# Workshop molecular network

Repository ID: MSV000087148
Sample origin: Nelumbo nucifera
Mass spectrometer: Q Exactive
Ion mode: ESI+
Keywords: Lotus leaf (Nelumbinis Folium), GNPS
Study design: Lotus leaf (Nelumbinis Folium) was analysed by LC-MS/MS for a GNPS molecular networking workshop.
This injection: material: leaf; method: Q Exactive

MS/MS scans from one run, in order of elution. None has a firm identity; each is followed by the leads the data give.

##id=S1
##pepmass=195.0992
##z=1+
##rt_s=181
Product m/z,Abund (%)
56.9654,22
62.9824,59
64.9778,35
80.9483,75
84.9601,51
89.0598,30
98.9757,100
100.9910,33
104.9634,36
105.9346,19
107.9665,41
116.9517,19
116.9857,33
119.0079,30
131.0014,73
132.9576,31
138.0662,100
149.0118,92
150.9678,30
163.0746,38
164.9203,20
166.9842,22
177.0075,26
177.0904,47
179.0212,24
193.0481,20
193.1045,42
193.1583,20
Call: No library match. No formula scored well. By mass alone: 138.0662 C6H8N3O+, 89.0598 C4H9O2+. Possible markers: 89.0598 (polyethylene glycol unit).

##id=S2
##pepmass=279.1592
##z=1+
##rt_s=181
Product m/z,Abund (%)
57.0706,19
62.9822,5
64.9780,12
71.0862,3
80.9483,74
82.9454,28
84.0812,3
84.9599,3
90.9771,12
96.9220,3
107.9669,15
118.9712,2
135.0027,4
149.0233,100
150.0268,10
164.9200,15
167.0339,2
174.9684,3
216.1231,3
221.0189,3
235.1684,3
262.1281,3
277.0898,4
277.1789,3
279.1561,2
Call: Ion C16H23O4+, likely [M+H]+ of C16H22O4; structure open. Some main peaks are unassigned, so the spectrum may be mixed.

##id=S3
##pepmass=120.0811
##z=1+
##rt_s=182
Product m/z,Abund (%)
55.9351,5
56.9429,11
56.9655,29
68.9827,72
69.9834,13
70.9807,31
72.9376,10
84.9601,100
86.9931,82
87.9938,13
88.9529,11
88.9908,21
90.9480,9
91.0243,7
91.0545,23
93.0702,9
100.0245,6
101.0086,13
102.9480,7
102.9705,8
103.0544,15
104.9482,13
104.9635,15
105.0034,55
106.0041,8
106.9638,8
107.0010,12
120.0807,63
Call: Ion formula probably C8H10N+. Possibly formed in the source. Some main peaks are unassigned, so the spectrum may be mixed.

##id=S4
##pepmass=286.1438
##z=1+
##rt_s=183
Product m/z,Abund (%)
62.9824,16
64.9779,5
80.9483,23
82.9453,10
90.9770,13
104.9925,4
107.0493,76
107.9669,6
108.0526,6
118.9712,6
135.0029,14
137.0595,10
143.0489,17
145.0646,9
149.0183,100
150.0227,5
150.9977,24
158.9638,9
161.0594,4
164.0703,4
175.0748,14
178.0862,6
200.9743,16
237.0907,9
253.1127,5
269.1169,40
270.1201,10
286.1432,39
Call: The ion is C17H20NO3+. Some main peaks are unassigned, so the spectrum may be mixed.

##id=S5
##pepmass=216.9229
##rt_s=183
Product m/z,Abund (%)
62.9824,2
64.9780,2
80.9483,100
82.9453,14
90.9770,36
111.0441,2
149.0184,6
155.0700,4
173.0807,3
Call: Likely salt cluster ion: C2O2ClF3Na3+.

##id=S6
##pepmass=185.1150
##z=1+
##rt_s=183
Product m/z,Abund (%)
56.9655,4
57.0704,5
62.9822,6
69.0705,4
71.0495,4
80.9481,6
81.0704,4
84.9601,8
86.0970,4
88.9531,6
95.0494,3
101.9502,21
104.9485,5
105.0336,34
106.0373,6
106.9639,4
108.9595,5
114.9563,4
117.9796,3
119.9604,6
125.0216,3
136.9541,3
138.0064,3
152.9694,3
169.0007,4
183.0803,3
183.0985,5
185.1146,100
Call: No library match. No formula scored well. By mass alone: 57.0704 C4H9+.

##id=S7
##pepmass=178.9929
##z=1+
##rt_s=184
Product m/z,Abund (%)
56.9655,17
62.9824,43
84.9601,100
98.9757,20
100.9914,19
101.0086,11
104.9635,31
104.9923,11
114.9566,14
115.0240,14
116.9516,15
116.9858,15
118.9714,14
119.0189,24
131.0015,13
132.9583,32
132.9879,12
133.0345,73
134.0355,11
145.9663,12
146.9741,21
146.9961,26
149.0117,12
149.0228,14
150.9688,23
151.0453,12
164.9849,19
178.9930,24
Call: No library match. No formula scored well. Precursor loses CH2O2 to 132.9879, C2H4O2 to 118.9714, C2H2O3 to 104.9923.

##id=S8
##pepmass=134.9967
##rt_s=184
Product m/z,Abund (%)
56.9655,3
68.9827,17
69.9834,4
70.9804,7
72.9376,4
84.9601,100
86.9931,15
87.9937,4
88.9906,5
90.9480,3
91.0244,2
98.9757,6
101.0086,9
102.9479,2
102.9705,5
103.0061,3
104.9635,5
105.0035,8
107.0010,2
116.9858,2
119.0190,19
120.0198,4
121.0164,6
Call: Likely calcium adduct ion: CaC2H7O4+.
